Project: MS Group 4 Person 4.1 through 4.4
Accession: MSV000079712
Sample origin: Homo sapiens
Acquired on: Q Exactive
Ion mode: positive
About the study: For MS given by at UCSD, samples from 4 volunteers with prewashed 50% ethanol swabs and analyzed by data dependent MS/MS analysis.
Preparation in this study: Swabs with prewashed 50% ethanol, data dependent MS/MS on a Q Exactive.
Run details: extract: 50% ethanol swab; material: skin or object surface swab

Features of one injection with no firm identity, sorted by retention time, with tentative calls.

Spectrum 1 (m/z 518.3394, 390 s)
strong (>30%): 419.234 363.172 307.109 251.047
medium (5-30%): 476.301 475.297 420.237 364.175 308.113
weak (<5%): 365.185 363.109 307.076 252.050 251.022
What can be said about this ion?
Ion formula probably C30H49NO4P+. (p = 0.70)

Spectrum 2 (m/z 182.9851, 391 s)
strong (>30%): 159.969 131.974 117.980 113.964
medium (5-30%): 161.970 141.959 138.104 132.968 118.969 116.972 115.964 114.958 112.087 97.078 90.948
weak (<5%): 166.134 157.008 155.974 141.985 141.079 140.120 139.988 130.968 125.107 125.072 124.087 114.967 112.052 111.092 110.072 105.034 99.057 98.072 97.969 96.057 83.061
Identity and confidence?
Reads as inorganic or metal-containing ion. (p = 0.80)

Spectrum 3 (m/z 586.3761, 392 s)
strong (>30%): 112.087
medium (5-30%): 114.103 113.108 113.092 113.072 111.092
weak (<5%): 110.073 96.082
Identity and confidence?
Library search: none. Formula: undetermined. Low-mass fragments fit 113.108 C6H13N2+, 112.087 C5H10N3+, 111.092 C6H11N2+.

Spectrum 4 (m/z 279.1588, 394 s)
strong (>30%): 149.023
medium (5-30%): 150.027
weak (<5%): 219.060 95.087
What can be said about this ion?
Tentatively Dibutyl phthalate, CCCCOC(=O)c1ccccc1C(=O)OCCCC or a related isomer (C16H22O4, [M+H]+). Class: Benzene and substituted derivatives. (p = 0.66).
Structure candidates for C16H22O4 [M+H]+, most likely first: Dibutyl phthalate, CCCCOC(=O)c1ccccc1C(=O)OCCCC: 0.66 | Diisobutyl phthalate, CC(C)COC(=O)c1ccccc1C(=O)OCC(C)C: 0.08 | other: 0.26

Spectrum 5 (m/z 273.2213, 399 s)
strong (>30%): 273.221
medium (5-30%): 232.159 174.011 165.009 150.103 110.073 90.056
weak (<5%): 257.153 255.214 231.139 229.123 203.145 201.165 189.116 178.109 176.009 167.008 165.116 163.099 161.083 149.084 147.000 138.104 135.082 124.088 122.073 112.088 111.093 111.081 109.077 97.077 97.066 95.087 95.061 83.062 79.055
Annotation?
Ion formula probably C19H29O+. A better scan would help confirm this.

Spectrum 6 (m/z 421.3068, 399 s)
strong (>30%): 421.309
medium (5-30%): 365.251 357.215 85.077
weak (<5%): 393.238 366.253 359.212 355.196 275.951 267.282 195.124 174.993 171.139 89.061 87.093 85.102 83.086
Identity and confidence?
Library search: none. Formula: undetermined. Low-mass fragments fit 171.139 C10H19O2+, 89.061 C4H9O2+. Commonly read as 89.061 (polyethylene glycol unit), though other structures fit.

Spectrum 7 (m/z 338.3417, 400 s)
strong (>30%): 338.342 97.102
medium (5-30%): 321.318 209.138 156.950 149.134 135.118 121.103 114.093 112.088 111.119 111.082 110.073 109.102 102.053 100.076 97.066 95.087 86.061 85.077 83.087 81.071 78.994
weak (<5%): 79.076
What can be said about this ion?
Assigned ions: 97.102 C7H13+, 95.087 C7H11+, 83.087 C6H11+, 81.071 C6H9+. A weak lead: FA 22:1 amide, C22H43NO, [M+H]+. (p = 0.52)

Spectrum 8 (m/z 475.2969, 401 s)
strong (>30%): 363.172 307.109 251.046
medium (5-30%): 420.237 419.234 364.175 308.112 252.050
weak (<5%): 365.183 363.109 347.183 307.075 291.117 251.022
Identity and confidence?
Ion C28H44O4P+, likely [M+H]+ of C28H43O4P; structure open.
